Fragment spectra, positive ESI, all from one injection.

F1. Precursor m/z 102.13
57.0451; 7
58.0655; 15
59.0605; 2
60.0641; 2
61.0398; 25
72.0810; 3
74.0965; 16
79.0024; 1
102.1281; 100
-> Low-mass fragments fit 58.0655 C3H8N+. RT = 6.7 min

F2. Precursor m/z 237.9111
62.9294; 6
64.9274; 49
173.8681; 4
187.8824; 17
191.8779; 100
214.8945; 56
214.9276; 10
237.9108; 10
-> Likely inorganic or metal-containing ion. Estimated probability 0.80. RT = 6.7 min

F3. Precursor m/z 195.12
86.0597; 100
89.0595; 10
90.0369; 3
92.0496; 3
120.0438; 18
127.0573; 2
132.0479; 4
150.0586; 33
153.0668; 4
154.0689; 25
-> Low-mass fragments fit 86.0597 C4H8NO+. RT = 6.8 min

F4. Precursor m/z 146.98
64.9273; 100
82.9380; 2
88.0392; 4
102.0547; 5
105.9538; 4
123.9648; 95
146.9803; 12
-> Likely inorganic or metal-containing ion. Estimated probability 0.80. RT = 6.8 min

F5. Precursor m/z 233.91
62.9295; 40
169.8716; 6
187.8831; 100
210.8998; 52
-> Likely inorganic or metal-containing ion. Estimated probability 0.80. RT = 6.8 min

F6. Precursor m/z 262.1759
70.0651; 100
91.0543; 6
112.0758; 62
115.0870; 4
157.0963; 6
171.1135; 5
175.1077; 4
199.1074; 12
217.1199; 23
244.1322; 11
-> Low-mass fragments fit 112.0758 C6H10NO+, 70.0651 C4H8N+. RT = 6.8 min

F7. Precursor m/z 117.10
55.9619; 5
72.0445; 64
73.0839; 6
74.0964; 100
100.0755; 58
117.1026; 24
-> No confident match or formula. RT = 6.8 min

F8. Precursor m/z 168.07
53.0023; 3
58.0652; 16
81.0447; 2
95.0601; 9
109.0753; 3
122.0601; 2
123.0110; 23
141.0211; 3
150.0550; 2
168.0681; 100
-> Low-mass fragments fit 95.0601 C5H7N2+, 58.0652 C3H8N+. RT = 6.9 min

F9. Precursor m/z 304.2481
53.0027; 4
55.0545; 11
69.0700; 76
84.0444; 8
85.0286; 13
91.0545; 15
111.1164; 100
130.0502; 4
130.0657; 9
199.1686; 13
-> Low-mass fragments fit 111.1164 C8H15+, 91.0545 C7H7+, 85.0286 C4H5O2+, 84.0444 C4H6NO+, 69.0700 C5H9+, 55.0545 C4H7+. RT = 6.9 min

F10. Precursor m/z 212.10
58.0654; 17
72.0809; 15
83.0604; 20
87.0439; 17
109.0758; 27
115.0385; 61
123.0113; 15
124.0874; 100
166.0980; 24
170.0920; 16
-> Low-mass fragments fit 170.0920 C7H12N3O2+, 115.0385 C5H7O3+, 87.0439 C4H7O2+, 83.0604 C4H7N2+, 72.0809 C4H10N+, 58.0654 C3H8N+. RT = 6.9 min

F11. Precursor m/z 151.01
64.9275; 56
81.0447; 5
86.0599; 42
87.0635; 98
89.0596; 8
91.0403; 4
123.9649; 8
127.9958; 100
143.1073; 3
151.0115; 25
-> No annotation. RT = 6.9 min

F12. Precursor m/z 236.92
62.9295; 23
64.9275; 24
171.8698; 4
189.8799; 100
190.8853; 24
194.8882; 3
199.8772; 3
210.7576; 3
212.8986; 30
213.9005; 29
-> Likely inorganic or metal-containing ion. Estimated probability 0.80. RT = 6.9 min

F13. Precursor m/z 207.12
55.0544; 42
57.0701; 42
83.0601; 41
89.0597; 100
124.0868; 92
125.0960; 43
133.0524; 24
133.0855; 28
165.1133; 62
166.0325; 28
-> Low-mass fragments fit 124.0868 C6H10N3+, 83.0601 C4H7N2+, 57.0701 C4H9+, 55.0544 C4H7+. RT = 6.9 min

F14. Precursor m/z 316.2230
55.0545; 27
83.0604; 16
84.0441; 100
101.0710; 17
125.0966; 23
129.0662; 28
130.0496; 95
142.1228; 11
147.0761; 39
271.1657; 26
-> Low-mass fragments fit 147.0761 C5H11N2O3+, 142.1228 C8H16NO+, 130.0496 C5H8NO3+, 129.0662 C5H9N2O2+, 125.0966 C8H13O+, 101.0710 C4H9N2O+, 84.0441 C4H6NO+, 83.0604 C4H7N2+, 55.0545 C4H7+. RT = 6.9 min

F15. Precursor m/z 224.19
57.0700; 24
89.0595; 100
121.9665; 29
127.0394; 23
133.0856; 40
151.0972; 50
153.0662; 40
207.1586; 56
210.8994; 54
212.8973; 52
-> No annotation. RT = 6.9 min

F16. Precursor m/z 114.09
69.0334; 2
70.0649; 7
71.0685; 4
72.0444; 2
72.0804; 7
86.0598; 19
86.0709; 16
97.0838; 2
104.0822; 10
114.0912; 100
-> Low-mass fragments fit 86.0709 C3H8N3+, 86.0598 C4H8NO+, 72.0804 C4H10N+, 72.0444 C3H6NO+, 70.0649 C4H8N+, 69.0334 C4H5O+. RT = 6.9 min

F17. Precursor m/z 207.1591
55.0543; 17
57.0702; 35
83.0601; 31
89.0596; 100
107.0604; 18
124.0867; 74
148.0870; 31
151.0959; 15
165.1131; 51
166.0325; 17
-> Low-mass fragments fit 148.0870 C8H10N3+, 124.0867 C6H10N3+, 107.0604 C6H7N2+, 89.0596 C4H9O2+, 83.0601 C4H7N2+, 57.0702 C4H9+. RT = 7.0 min

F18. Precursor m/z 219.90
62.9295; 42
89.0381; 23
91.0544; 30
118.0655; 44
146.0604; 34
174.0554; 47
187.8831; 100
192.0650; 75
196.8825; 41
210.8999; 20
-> Likely inorganic or metal-containing ion. This scan alone may not settle the call. Estimated probability 0.78. RT = 7.0 min

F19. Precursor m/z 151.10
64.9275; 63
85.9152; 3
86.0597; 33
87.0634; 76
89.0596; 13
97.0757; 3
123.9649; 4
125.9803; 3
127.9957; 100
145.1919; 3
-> Low-mass fragments fit 86.0597 C4H8NO+. RT = 7.0 min

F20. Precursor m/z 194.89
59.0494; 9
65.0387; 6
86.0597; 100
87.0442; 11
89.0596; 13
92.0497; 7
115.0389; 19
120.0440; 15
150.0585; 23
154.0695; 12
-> No confident match or formula. RT = 7.0 min

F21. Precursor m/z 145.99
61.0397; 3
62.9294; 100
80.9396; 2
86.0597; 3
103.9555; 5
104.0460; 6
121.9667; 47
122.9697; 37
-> Likely inorganic or metal-containing ion. Estimated probability 0.80. RT = 7.0 min

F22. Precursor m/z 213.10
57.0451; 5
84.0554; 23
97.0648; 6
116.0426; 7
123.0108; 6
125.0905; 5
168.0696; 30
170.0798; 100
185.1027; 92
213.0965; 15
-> Low-mass fragments fit 97.0648 C6H9O+, 57.0451 C2H5N2+. RT = 7.0 min

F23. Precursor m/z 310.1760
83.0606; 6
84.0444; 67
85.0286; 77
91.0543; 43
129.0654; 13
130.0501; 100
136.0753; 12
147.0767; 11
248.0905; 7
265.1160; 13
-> Low-mass fragments fit 147.0767 C5H11N2O3+, 136.0753 C8H10NO+, 130.0501 C5H8NO3+, 129.0654 C5H9N2O2+, 91.0543 C7H7+, 85.0286 C4H5O2+, 84.0444 C4H6NO+, 83.0606 C4H7N2+. RT = 7.0 min

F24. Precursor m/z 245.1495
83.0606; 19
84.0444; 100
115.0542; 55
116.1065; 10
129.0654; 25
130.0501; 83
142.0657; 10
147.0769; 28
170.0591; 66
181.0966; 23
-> Low-mass fragments fit 147.0769 C5H11N2O3+, 130.0501 C5H8NO3+, 129.0654 C5H9N2O2+, 84.0444 C4H6NO+, 83.0606 C4H7N2+. RT = 7.0 min

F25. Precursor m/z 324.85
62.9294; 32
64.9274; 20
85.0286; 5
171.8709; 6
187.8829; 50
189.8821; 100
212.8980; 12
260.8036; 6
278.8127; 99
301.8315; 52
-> Likely inorganic or metal-containing ion. Estimated probability 0.80. RT = 7.0 min

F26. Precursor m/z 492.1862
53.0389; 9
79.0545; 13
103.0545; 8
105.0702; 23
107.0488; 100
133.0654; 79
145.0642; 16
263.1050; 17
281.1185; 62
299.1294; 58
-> Low-mass fragments fit 107.0488 C7H7O+, 105.0702 C8H9+, 103.0545 C8H7+, 79.0545 C6H7+, 53.0389 C4H5+. RT = 7.0 min

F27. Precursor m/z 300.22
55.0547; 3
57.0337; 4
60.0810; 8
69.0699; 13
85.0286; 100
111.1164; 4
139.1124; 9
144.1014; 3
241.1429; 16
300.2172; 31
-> Low-mass fragments fit 85.0286 C4H5O2+, 69.0699 C5H9+, 60.0810 C3H10N+. RT = 7.0 min

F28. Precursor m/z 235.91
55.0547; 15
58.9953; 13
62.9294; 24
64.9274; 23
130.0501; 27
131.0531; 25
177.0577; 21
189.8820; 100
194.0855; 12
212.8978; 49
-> Likely inorganic or metal-containing ion. This scan alone may not settle the call. Estimated probability 0.78. RT = 7.1 min

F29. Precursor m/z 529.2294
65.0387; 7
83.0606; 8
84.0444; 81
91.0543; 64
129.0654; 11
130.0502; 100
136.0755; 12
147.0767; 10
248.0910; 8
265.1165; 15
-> Low-mass fragments fit 147.0767 C5H11N2O3+, 136.0755 C8H10NO+, 130.0502 C5H8NO3+, 129.0654 C5H9N2O2+, 91.0543 C7H7+, 84.0444 C4H6NO+, 83.0606 C4H7N2+, 65.0387 C5H5+. RT = 7.1 min

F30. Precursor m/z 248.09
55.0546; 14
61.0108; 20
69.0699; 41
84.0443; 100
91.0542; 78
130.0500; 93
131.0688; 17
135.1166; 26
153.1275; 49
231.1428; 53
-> Low-mass fragments fit 130.0500 C5H8NO3+, 91.0542 C7H7+, 84.0443 C4H6NO+, 69.0699 C5H9+, 55.0546 C4H7+. RT = 7.1 min

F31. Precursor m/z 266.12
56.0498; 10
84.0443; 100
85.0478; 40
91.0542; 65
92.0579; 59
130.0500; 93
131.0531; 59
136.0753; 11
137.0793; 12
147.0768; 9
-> Low-mass fragments fit 136.0753 C8H10NO+, 91.0542 C7H7+, 84.0443 C4H6NO+, 56.0498 C3H6N+. RT = 7.1 min

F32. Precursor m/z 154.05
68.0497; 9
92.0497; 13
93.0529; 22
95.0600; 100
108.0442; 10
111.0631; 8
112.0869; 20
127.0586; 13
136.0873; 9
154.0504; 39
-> Low-mass fragments fit 108.0442 C6H6NO+, 92.0497 C6H6N+, 68.0497 C4H6N+. RT = 7.1 min

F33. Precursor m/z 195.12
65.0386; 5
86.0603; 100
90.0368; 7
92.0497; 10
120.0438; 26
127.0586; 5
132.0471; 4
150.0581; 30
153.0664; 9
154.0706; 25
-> Low-mass fragments fit 86.0603 C4H8NO+, 65.0386 C5H5+. RT = 7.1 min

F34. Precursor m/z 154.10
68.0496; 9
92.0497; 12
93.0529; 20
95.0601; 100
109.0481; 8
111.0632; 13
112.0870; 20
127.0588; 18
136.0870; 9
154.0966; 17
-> Unassigned. RT = 7.1 min

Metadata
Source: Homo sapiens
Instrument: Q Exactive
Sample metadata: smoking: ExSmoker; clinical group: resistant hypertension patients; method: pHILIC, Q Exactive, positive mode MS/MS; extract: chloroform/methanol/water (1:3:1); material: urine
Study: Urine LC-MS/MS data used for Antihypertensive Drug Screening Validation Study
